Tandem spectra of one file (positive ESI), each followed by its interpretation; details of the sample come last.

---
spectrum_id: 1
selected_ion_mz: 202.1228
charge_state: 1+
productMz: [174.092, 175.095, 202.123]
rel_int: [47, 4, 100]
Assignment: Tentatively 6-ethoxy-2,4-dimethylquinoline, CCOc1ccc2nc(C)cc(C)c2c1 (C13H15NO, [M+H]+). Class: Quinolines and derivatives. Confidence 0.67. Eluted at 593 s.
Fragment ions: 174.092 C11H12NO+ | 202.123 precursor
Structure candidates for C13H15NO [M+H]+, most likely first: 6-ethoxy-2,4-dimethylquinoline, CCOc1ccc2nc(C)cc(C)c2c1 0.67 | not listed 0.33

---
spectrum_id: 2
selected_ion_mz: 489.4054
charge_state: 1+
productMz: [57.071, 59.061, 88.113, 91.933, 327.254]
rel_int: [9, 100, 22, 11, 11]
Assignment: By mass alone: 88.113 C5H14N+, 59.061 C2H7N2+, 57.071 C4H9+. Eluted at 623 s.

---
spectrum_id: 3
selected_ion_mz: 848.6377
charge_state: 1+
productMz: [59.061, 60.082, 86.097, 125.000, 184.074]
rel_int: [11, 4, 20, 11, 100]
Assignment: By mass alone: 86.097 C5H12N+, 59.061 C2H7N2+. Eluted at 604 s.

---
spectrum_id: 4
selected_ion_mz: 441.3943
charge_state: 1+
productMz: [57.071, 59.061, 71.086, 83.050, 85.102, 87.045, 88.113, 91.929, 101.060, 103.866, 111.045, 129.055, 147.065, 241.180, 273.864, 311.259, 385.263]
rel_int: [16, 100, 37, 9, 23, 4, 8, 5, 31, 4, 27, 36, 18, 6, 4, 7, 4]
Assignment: Ion C27H53O4+, likely [M+H]+ of C27H52O4; structure open. Confidence 0.90. Eluted at 601 s.
Fragment ions: 57.071 C4H9+ | 71.086 C5H11+ | 83.050 C5H7O+ | 85.102 C6H13+ | 87.045 C4H7O2+ | 101.060 C5H9O2+ | 111.045 C6H7O2+ | 129.055 C6H9O3+ | 147.065 C6H11O4+ | 241.180 C14H25O3+ | 311.259 C19H35O3+
Structure candidates for C27H52O4 [M+H]+, most likely first: CCCCCCCCCCCCCOC(=O)CCCCC(=O)OCCCCCCCC (in silico) 0.14 | not listed 0.86

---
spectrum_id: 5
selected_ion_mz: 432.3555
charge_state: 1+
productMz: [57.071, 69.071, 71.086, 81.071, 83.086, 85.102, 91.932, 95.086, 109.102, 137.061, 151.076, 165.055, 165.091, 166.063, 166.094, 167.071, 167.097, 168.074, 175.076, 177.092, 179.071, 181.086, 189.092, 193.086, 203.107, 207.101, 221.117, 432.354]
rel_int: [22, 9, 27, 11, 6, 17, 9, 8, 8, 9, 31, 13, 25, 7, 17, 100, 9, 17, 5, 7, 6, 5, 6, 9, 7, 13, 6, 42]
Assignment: Best ion formula, uncertain: C28H47O3+. What was isolated is the M+1 isotope of that ion. Confidence 0.62. Eluted at 607 s.

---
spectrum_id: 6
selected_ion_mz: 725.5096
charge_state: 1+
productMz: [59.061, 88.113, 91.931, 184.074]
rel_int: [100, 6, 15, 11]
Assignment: By mass alone: 88.113 C5H14N+, 59.061 C2H7N2+. Eluted at 611 s.

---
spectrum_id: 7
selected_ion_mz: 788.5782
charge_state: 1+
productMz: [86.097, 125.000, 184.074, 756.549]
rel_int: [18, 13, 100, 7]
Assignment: Best ion formula, uncertain: C43H83NO9P+. Eluted at 624 s.
Fragment ions: 86.097 C5H12N+ | 125.000 C2H6O4P+

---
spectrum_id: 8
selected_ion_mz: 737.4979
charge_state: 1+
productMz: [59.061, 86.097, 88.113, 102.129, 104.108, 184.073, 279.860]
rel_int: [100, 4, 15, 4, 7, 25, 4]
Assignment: By mass alone: 104.108 C5H14NO+, 88.113 C5H14N+, 59.061 C2H7N2+. Eluted at 616 s.

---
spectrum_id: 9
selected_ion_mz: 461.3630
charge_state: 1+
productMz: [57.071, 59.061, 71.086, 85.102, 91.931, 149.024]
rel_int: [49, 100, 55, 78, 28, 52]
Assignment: Composition C29H49O4+; not identified further. Confidence 1.00. Eluted at 610 s.
Fragment ions: 57.071 C4H9+ | 71.086 C5H11+ | 85.102 C6H13+ | 149.024 C8H5O3+

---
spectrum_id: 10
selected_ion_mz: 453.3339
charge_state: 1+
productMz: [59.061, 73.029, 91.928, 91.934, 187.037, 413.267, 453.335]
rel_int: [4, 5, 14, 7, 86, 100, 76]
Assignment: Best ion formula, uncertain: C28H46NaO3+. Another ion of the same compound would help confirm this. Eluted at 617 s.

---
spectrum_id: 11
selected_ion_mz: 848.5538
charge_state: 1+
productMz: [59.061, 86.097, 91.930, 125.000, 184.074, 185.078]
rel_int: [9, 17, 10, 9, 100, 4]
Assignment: By mass alone: 86.097 C5H12N+, 59.061 C2H7N2+. Eluted at 598 s.

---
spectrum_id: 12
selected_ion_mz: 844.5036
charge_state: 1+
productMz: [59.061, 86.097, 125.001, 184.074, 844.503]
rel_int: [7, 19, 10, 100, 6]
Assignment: By mass alone: 86.097 C5H12N+, 59.061 C2H7N2+. Eluted at 604 s.

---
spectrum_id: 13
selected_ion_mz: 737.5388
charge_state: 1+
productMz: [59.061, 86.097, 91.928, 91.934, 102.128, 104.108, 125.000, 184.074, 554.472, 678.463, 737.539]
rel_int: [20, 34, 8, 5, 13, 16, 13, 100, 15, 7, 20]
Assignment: By mass alone: 104.108 C5H14NO+, 102.128 C6H16N+, 86.097 C5H12N+, 59.061 C2H7N2+. Often a marker: 104.108 (choline); isomers are possible. Eluted at 592 s.

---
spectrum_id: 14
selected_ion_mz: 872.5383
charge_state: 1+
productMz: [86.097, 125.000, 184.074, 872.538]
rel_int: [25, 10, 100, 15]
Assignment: Best ion formula, uncertain: C47H80NNaO10P+. Another ion of the same compound would help confirm this. Confidence 0.82. Eluted at 615 s.
Fragment ions: 86.097 C5H12N+ | 872.538 precursor

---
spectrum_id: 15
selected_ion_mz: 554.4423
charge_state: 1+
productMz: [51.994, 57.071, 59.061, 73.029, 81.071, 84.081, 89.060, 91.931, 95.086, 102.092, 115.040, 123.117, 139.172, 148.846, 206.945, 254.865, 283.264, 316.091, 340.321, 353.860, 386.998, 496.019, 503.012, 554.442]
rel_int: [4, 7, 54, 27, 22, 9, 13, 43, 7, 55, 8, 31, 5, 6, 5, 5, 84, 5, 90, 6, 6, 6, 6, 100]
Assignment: Composition C32H60NO6+; not identified further. Class: Fatty Acyls. This scan alone may not settle the call. Confidence 0.94. Eluted at 621 s.
Fragment ions: 57.071 C4H9+ | 73.029 C3H5O2+ | 81.071 C6H9+ | 84.081 C5H10N+ | 95.086 C7H11+ | 102.092 C5H12NO+ | 115.040 C5H7O3+ | 123.117 C9H15+ | 283.264 C18H35O2+ | 340.321 C21H42NO2+ | 554.442 precursor

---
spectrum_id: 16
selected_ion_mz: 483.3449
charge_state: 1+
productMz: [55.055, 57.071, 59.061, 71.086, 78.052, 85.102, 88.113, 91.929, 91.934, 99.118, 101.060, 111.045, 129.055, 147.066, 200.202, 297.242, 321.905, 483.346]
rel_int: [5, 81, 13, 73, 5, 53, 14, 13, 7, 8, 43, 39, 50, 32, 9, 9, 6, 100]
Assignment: Tentatively 2-O-(8-methylnonyl) 1-O-undecyl benzene-1,2-dicarboxylate, CCCCCCCCCCCOC(=O)c1ccccc1C(=O)OCCCCCCCC(C)C or a related isomer (C29H48O4, [M+Na]+). Another ion of the same compound would help confirm this. Confidence 0.50. Eluted at 601 s.
Fragment ions: 55.055 C4H7+ | 57.071 C4H9+ | 71.086 C5H11+ | 85.102 C6H13+ | 99.118 C7H15+ | 101.060 C5H9O2+ | 111.045 C6H7O2+ | 129.055 C6H9O3+ | 147.066 C6H11O4+ | 483.346 precursor

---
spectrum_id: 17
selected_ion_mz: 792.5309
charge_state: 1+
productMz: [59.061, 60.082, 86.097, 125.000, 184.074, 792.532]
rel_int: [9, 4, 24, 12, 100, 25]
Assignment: By mass alone: 86.097 C5H12N+, 59.061 C2H7N2+. Eluted at 609 s.

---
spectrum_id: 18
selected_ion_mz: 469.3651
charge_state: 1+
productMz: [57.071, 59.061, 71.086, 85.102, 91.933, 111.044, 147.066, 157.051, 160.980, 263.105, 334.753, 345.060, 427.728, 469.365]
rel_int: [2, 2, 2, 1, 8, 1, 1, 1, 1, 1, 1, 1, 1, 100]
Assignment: By mass alone: 85.102 C6H13+, 71.086 C5H11+, 59.061 C2H7N2+, 57.071 C4H9+. Eluted at 602 s.

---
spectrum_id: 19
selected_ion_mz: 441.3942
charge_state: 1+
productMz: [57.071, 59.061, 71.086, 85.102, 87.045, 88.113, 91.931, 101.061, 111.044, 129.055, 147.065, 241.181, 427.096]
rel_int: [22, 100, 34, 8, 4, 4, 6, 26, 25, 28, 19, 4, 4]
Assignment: Ion C27H53O4+, likely [M+H]+ of C27H52O4; structure open. Confidence 0.90. Eluted at 622 s.
Fragment ions: 57.071 C4H9+ | 71.086 C5H11+ | 85.102 C6H13+ | 87.045 C4H7O2+ | 101.061 C5H9O2+ | 111.044 C6H7O2+ | 129.055 C6H9O3+ | 147.065 C6H11O4+ | 241.181 C14H25O3+
Structure candidates for C27H52O4 [M+H]+, most likely first: CCCCCCCCCCCCCOC(=O)CCCCC(=O)OCCCCCCCC (in silico) 0.14 | not listed 0.86

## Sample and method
Sample origin: Homo sapiens
Mass spectrometer: Q-Exactive
Preparation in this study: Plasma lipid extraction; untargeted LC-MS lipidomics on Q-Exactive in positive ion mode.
Clinical group: early-stage lung cancer
Method: positive mode LC-MS, Q-Exactive
Material: plasma
Dataset: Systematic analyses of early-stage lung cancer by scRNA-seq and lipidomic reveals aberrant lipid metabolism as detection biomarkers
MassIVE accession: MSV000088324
